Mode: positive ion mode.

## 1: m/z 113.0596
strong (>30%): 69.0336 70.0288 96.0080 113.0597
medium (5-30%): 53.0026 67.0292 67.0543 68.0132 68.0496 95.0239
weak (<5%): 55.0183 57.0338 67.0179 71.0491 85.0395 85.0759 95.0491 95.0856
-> C6H9O2+; most likely C6H8O2 as [M+H]+. No structure assigned. tR 0.0 min.

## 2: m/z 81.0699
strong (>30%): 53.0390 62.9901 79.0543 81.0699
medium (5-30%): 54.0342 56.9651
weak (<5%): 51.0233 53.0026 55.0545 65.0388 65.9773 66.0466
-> Ion formula C6H9+; adduct and structure open. Possibly formed in the source. tR 0.0 min.

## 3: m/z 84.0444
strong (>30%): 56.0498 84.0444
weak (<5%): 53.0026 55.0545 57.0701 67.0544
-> C4H6NO+; most likely C4H5NO as [M+H]+. No structure assigned. tR 0.2 min.
Peaks: 84.0444 = precursor | 56.0498 = C3H6N+

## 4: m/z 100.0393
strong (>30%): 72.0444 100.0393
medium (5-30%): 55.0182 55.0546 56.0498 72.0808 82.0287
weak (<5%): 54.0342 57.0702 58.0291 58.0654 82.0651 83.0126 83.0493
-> Tentatively Succinimide, O=C1CCC(=O)N1 (C4H5NO2, [M+H]+). tR 0.2 min.
Ranked candidates for C4H5NO2 [M+H]+: Succinimide, O=C1CCC(=O)N1 (0.56) | 5-iminooxolan-2-one, N=C1CCC(=O)O1 (0.12) | something else (0.32)
Peaks: 100.0393 = precursor | 82.0287 = C4H4NO+ | 72.0444 = C3H6NO+ | 56.0498 = C3H6N+ | 55.0182 = C3H3O+

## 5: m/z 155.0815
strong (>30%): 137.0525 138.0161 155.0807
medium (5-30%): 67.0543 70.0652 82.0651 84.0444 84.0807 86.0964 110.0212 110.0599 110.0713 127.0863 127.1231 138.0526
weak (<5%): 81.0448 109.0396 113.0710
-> C7H11N2O2+; most likely C7H10N2O2 as [M+H]+. No structure assigned. tR 0.2 min.

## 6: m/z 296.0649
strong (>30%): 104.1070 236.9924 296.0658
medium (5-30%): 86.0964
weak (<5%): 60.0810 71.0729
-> [M+K]+ of C8H20NO6P, probably Glycero-3-phosphocholine, C[N+](C)(C)CCOP(=O)([O-])OCC(O)CO. tR 0.3 min.
Ranked candidates for C8H20NO6P [M+K]+: Glycero-3-phosphocholine, C[N+](C)(C)CCOP(=O)([O-])OCC(O)CO (0.87) | something else (0.13)
Peaks: 296.0658 = precursor | 236.9924 = C5H11KO6P+ from *CCOP(=O)([O-])OCC(O)CO | 104.1070 = C5H14NO+ choline | 86.0964 = C5H12N+

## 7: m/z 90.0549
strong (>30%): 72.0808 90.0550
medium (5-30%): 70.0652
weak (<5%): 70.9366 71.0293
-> Ion formula C3H8NO2+; adduct and structure open. Some main peaks are unassigned, so the spectrum may be mixed. tR 0.3 min.

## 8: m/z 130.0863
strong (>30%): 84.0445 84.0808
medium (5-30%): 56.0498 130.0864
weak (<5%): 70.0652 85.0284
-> Tentatively Pipecolic acid, O=C(O)C1CCCCN1 (C6H11NO2, [M+H]+). tR 0.4 min.
Ranked candidates for C6H11NO2 [M+H]+: Pipecolic acid, O=C(O)C1CCCCN1 (0.70) | something else (0.30)
Peaks: 130.0864 = precursor | 84.0808 = C5H10N+ | 84.0445 = C4H6NO+ | 56.0498 = C3H6N+

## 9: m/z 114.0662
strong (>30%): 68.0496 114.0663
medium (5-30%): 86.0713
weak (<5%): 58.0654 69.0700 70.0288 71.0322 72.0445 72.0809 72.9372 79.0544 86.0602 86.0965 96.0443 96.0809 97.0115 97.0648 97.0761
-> Ion formula C4H8N3O+; adduct and structure open. tR 0.4 min.

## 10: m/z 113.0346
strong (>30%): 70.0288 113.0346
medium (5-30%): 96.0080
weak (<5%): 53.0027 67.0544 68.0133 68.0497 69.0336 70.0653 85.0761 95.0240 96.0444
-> Tentatively Uracil, O=c1cc[nH]c(=O)[nH]1 or a related isomer (C4H4N2O2, [M+H]+). tR 0.4 min.
Ranked candidates for C4H4N2O2 [M+H]+: Uracil, O=c1cc[nH]c(=O)[nH]1 (0.40) | something else (0.60)
Peaks: 113.0346 = precursor | 96.0080 = C4H2NO2+ | 95.0240 = C4H3N2O+ | 70.0288 = C3H4NO+

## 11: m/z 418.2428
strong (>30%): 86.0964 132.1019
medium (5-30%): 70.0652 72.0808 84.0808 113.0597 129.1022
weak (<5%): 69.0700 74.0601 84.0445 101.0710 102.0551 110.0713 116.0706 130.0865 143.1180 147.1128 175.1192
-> Ion formula probably C20H36NO8+. tR 0.4 min.
Peaks: 132.1019 = C6H14NO2+ | 113.0597 = C6H9O2+ | 86.0964 = C5H12N+ | 84.0808 = C5H10N+ | 72.0808 = C4H10N+ | 70.0652 = C4H8N+

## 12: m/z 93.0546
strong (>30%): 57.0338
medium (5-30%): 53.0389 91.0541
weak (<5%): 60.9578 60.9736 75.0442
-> [M+H]+ of C3H8O3, probably Glycerol, OCC(O)CO. tR 0.5 min.
Ranked candidates for C3H8O3 [M+H]+: Glycerol, OCC(O)CO (0.76) | something else (0.24)
Peaks: 57.0338 = C3H5O+

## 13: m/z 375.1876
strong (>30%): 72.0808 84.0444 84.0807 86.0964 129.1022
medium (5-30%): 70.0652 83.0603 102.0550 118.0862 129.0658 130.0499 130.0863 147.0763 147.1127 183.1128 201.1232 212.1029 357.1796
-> Tentatively Asn-Glu-Ile, CCC(C)C(NC(=O)C(CCC(=O)O)NC(=O)C(N)CC(N)=O)C(=O)O or a related isomer (C15H26N4O7, [M+H]+). tR 0.5 min.
Peaks: 212.1029 = C9H14N3O3+ | 201.1232 = C9H17N2O3+ | 183.1128 = C9H15N2O2+ | 147.1127 = C6H15N2O2+ | 147.0763 = C5H11N2O3+ | 130.0863 = C6H12NO2+ | 130.0499 = C5H8NO3+ | 129.1022 = C6H13N2O+ | 129.0658 = C5H9N2O2+ | 118.0862 = C5H12NO2+ | 102.0550 = C4H8NO2+ | 86.0964 = C5H12N+ | 84.0807 = C5H10N+ | 84.0444 = C4H6NO+ | 83.0603 = C4H7N2+ | 72.0808 = C4H10N+ | 70.0652 = C4H8N+

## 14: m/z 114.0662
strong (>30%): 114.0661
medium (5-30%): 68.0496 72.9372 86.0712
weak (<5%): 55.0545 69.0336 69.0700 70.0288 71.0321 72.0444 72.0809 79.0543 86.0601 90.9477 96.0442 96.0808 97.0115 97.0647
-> Ion formula C4H8N3O+; adduct and structure open. tR 0.6 min.

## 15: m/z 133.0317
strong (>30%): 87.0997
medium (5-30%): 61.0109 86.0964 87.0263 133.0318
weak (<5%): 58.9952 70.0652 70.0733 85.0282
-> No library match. No confident formula. Losses from the precursor: CH2O2 to 87.0263. tR 0.6 min.

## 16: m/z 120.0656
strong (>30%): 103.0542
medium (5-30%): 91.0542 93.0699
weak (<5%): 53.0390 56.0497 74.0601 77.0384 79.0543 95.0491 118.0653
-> Ion formula C4H10NO3+; adduct and structure open. tR 0.6 min.

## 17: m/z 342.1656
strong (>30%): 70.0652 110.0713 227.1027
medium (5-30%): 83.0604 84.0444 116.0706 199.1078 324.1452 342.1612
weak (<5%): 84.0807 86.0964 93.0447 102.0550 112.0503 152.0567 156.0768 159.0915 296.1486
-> Likely Pro-Glu-Pro, O=C(O)CCC(NC(=O)C1CCCN1)C(=O)N1CCCC1C(=O)O or a close isomer (C15H23N3O6, [M+H]+). tR 0.7 min.
Ranked candidates for C15H23N3O6 [M+H]+: Pro-Glu-Pro, O=C(O)CCC(NC(=O)C1CCCN1)C(=O)N1CCCC1C(=O)O (0.71) | something else (0.29)
Peaks: 227.1027 = C10H15N2O4+ | 199.1078 = C9H15N2O3+ | 116.0706 = C5H10NO2+ | 110.0713 = C5H8N3+ | 93.0447 = C5H5N2+ | 84.0444 = C4H6NO+ | 83.0604 = C4H7N2+ | 70.0652 = C4H8N+

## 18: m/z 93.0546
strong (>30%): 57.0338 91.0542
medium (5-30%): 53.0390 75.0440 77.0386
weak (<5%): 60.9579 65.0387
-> [M+H]+ of C3H8O3, probably Glycerol, OCC(O)CO. tR 0.7 min.
Ranked candidates for C3H8O3 [M+H]+: Glycerol, OCC(O)CO (0.76) | something else (0.24)
Peaks: 75.0440 = C3H7O2+ | 57.0338 = C3H5O+

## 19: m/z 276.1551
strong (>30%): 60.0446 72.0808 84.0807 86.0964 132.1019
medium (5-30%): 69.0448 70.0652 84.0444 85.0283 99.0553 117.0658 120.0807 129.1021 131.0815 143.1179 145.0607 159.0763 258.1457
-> C11H22N3O5+; most likely C11H21N3O5 as [M+H]+. No structure assigned. Class: Carboxylic acids and derivatives. This scan alone may not settle the call. tR 0.7 min.
Ranked candidates for C11H21N3O5 [M+H]+: Ser-Gly-Ile, CCC(C)C(NC(=O)CNC(=O)C(N)CO)C(=O)O (0.12) | Ser-Gly-Leu, CC(C)CC(NC(=O)CNC(=O)C(N)CO)C(=O)O (0.11) | something else (0.77)
Peaks: 258.1457 = C11H20N3O4+ | 159.0763 = C6H11N2O3+ | 145.0607 = C5H9N2O3+ | 143.1179 = C7H15N2O+ | 132.1019 = C6H14NO2+ | 131.0815 = C5H11N2O2+ | 129.1021 = C6H13N2O+ | 120.0807 = C8H10N+ | 117.0658 = C4H9N2O2+ | 99.0553 = C4H7N2O+ | 86.0964 = C5H12N+ | 85.0283 = C4H5O2+ | 84.0807 = C5H10N+ | 84.0444 = C4H6NO+ | 72.0808 = C4H10N+ | 70.0652 = C4H8N+ | 69.0448 = C3H5N2+ | 60.0446 = C2H6NO+

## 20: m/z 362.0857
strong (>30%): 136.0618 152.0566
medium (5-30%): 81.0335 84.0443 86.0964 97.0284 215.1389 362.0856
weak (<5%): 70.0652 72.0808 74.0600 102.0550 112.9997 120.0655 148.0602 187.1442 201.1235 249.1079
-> Ion formula probably C11H17N5O7P+. tR 0.7 min.
Ranked candidates for C11H16N5O7P [M+H]+: COP(=O)(O)OC1C(CO)OC(n2cnc3c(N)ncnc32)C1O (0.30) | COP(=O)(O)OCC1OC(n2cnc3c(N)ncnc32)C(O)C1O (0.03) | something else (0.67)
Peaks: 362.0856 = precursor | 152.0566 = C5H6N5O+ | 136.0618 = C5H6N5+ | 97.0284 = C5H5O2+ | 86.0964 = C5H12N+ | 84.0443 = C4H6NO+ | 81.0335 = C5H5O+ | 74.0600 = C3H8NO+ | 72.0808 = C4H10N+ | 70.0652 = C4H8N+

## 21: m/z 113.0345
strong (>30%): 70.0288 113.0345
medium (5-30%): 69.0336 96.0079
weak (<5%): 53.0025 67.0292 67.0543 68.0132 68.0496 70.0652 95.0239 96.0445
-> Tentatively Uracil, O=c1cc[nH]c(=O)[nH]1 or a related isomer (C4H4N2O2, [M+H]+). tR 0.8 min.
Ranked candidates for C4H4N2O2 [M+H]+: Uracil, O=c1cc[nH]c(=O)[nH]1 (0.40) | something else (0.60)
Peaks: 113.0345 = precursor | 96.0079 = C4H2NO2+ | 95.0239 = C4H3N2O+ | 70.0288 = C3H4NO+

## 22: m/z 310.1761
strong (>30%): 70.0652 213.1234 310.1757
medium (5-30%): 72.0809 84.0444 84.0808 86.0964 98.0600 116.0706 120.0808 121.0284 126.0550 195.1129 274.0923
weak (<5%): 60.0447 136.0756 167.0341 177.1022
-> Likely Pro-Pro-Pro, O=C(O)C1CCCN1C(=O)C1CCCN1C(=O)C1CCCN1 or a close isomer (C15H23N3O4, [M+H]+). tR 0.8 min.
Ranked candidates for C15H23N3O4 [M+H]+: Pro-Pro-Pro, O=C(O)C1CCCN1C(=O)C1CCCN1C(=O)C1CCCN1 (0.78) | something else (0.22)
Peaks: 310.1757 = precursor | 213.1234 = C10H17N2O3+ | 195.1129 = C10H15N2O2+ | 177.1022 = C10H13N2O+ | 126.0550 = C6H8NO2+ | 121.0284 = C7H5O2+ | 120.0808 = C8H10N+ | 116.0706 = C5H10NO2+ | 98.0600 = C5H8NO+ | 86.0964 = C5H12N+ | 84.0808 = C5H10N+ | 84.0444 = C4H6NO+ | 72.0809 = C4H10N+ | 70.0652 = C4H8N+ | 60.0447 = C2H6NO+

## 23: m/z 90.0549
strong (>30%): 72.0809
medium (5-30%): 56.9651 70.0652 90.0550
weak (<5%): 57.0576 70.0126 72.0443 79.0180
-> Ion formula C3H8NO2+; adduct and structure open. Some main peaks are unassigned, so the spectrum may be mixed. tR 0.9 min.

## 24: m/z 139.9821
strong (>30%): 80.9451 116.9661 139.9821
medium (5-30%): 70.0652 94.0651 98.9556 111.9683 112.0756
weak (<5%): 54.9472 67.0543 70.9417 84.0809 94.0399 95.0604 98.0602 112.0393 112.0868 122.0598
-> Reads as inorganic or metal-containing ion. tR 0.9 min.

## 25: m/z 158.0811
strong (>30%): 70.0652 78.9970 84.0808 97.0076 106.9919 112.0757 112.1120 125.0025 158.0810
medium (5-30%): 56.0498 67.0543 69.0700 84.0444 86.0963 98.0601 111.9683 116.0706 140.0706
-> Ion formula C7H12NO3+; adduct and structure open. tR 0.9 min.

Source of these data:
MS platform: Q Exactive
Run type: pooled QC
Method: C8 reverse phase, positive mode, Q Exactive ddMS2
Study: Mice GIMap Small-Intestine Positive
Repository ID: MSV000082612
